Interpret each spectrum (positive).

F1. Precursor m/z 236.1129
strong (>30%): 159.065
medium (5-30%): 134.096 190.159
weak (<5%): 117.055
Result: [M+NH4]+ of C9H14O6; a weak lead is triacetin, CC(=O)OCC(COC(C)=O)OC(C)=O or something close to it. Eluted at 7.2 min.
Annotated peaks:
159.065 C7H11O4+
Structure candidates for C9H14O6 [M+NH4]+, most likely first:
triacetin, CC(=O)OCC(COC(C)=O)OC(C)=O (0.48)
other (0.52)

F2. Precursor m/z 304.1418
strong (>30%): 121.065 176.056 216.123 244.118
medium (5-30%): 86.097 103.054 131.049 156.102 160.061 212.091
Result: Low-mass fragments fit 103.054 C8H7+, 86.097 C5H12N+. Eluted at 6.7 min.

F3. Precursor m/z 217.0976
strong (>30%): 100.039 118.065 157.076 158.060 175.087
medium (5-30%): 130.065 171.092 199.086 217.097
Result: [M+H]+ of C12H12N2O2, probably N-Acetyl-beta-oxotryptamine, CC(=O)NCC(=O)c1c[nH]c2ccccc12. Likely class: Indoles and derivatives. Eluted at 7.0 min.
Annotated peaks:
217.097 precursor
199.086 C12H11N2O+
175.087 C10H11N2O+
171.092 C11H11N2+
158.060 C10H8NO+ from *CC(=O)c1c[nH]c2ccccc12
157.076 C10H9N2+
130.065 C9H8N+ indolylmethyl (quinolinium)
118.065 C8H8N+ from *c1c[nH]c2ccccc12
100.039 C4H6NO2+ from *C(=O)CNC(C)=O
Structure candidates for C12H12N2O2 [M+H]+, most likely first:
N-Acetyl-beta-oxotryptamine, CC(=O)NCC(=O)c1c[nH]c2ccccc12 (0.70)
N-[(1S)-1-(1H-indol-3-yl)-2-oxoethyl]acetamide, CC(=O)NC(C=O)c1c[nH]c2ccccc12 (0.04)
other (0.26)

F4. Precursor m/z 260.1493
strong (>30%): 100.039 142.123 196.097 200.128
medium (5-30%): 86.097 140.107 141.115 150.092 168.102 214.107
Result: Likely formula C12H21NO5 ([M+H]+, ion C12H22NO5+). Likely class: Carboxylic acids and derivatives. Eluted at 7.3 min.
Annotated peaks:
214.107 C10H16NO4+
200.128 C10H18NO3+
196.097 C10H14NO3+
168.102 C9H14NO2+
150.092 C9H12NO+
142.123 C8H16NO+
140.107 C8H14NO+
100.039 C4H6NO2+
86.097 C5H12N+

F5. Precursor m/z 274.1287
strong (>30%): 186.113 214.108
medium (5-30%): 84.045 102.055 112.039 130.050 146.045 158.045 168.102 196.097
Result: Likely formula C12H19NO6 ([M+H]+, ion C12H20NO6+). Likely class: Carboxylic acids and derivatives. Eluted at 7.3 min.
Annotated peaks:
214.108 C10H16NO4+
196.097 C10H14NO3+
186.113 C9H16NO3+
168.102 C9H14NO2+
158.045 C6H8NO4+
146.045 C5H8NO4+
130.050 C5H8NO3+
112.039 C5H6NO2+
102.055 C4H8NO2+
84.045 C4H6NO+

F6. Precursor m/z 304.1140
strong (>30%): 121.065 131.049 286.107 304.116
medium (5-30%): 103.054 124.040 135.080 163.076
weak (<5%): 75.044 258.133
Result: Formula candidates: C14H19NNaO5+, score 0.29. Low-mass fragments fit 103.054 C8H7+. Eluted at 7.2 min.

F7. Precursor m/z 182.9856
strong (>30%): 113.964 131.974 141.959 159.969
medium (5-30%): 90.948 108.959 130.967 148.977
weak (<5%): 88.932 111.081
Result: Reads as inorganic or metal-containing ion. Eluted at 7.1 min.

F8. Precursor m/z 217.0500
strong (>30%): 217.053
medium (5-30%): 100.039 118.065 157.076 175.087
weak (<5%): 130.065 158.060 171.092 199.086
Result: Low-mass fragments fit 100.039 C4H6NO2+. Eluted at 7.1 min.

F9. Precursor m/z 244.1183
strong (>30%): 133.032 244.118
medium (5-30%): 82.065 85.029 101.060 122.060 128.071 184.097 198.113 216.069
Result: Tentative composition C11H18NO5+. This scan alone may not settle the call. Eluted at 6.8 min.
Annotated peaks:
244.118 precursor
198.113 C10H16NO3+
184.097 C9H14NO3+
128.071 C6H10NO2+
122.060 C7H8NO+
101.060 C5H9O2+
85.029 C4H5O2+
82.065 C5H8N+

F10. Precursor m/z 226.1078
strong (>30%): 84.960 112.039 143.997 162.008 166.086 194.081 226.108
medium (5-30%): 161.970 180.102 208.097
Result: Likely formula C11H15NO4 ([M+H]+, ion C11H16NO4+). Eluted at 6.6 min.
Annotated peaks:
226.108 precursor
208.097 C11H14NO3+
194.081 C10H12NO3+
180.102 C10H14NO2+
166.086 C9H12NO2+
112.039 C5H6NO2+

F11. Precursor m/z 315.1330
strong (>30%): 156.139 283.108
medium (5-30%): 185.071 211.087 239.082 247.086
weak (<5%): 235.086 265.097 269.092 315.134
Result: Tentative composition C17H19N2O4+. This scan alone may not settle the call. Eluted at 6.7 min.
Annotated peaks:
315.134 precursor
283.108 C16H15N2O3+
269.092 C15H13N2O3+
247.086 C16H11N2O+
239.082 C14H11N2O2+
211.087 C13H11N2O+
185.071 C11H9N2O+

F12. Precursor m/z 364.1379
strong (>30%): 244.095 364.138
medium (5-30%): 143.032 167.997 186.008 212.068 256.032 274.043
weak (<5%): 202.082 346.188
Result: Likely formula C16H23NO7 ([M+Na]+, ion C16H23NNaO7+). This scan alone may not settle the call. Eluted at 6.8 min.
Annotated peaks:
364.138 precursor
244.095 C12H15NNaO3+
212.068 C11H11NNaO2+
143.032 C4H8NaO4+
Structure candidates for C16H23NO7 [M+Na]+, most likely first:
COc1cc(C=CCNC(C=O)C(O)C(O)C(O)CO)ccc1O (0.26)
COC(=O)C(Cc1ccccc1)NC(C=O)C(O)C(O)C(O)CO (in silico) (0.08)
other (0.66)

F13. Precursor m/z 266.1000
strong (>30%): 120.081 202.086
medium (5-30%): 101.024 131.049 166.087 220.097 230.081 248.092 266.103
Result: [M+H]+ of C13H15NO5; best candidate, uncertain: N-succinyl-phenylalanine, O=C(O)CCC(=O)NC(Cc1ccccc1)C(=O)O. Likely class: Carboxylic acids and derivatives. Eluted at 6.7 min.
Annotated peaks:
266.103 precursor
248.092 C13H14NO4+
230.081 C13H12NO3+
220.097 C12H14NO3+
202.086 C12H12NO2+
166.087 C9H12NO2+
131.049 C9H7O+
120.081 C8H10N+
101.024 C4H5O3+
Structure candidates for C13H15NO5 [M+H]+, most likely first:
N-succinyl-phenylalanine, O=C(O)CCC(=O)NC(Cc1ccccc1)C(=O)O (0.65)
other (0.35)

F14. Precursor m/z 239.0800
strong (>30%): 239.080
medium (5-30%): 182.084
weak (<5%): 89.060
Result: [M+Na]+ of C12H12N2O2; best candidate, uncertain: N-Acetyl-beta-oxotryptamine, CC(=O)NCC(=O)c1c[nH]c2ccccc12. Another ion of the same compound would help confirm this. Eluted at 7.0 min.
Annotated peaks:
239.080 precursor
182.084 C12H10N2+•

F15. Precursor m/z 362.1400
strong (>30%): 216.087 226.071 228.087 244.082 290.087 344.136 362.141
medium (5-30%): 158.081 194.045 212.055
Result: No annotation. Eluted at 7.0 min.

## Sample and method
Organism: Fusarium culmorum and Serratia plymuthica
Acquired on: Q-Exactive
Preparation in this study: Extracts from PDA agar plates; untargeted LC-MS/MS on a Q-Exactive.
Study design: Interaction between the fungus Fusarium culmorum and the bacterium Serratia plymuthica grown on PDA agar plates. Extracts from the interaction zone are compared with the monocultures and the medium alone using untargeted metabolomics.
Treatment: co-culture interaction zone
Medium: PDA agar
Study: Fusarium - Serratia Interaction
Repository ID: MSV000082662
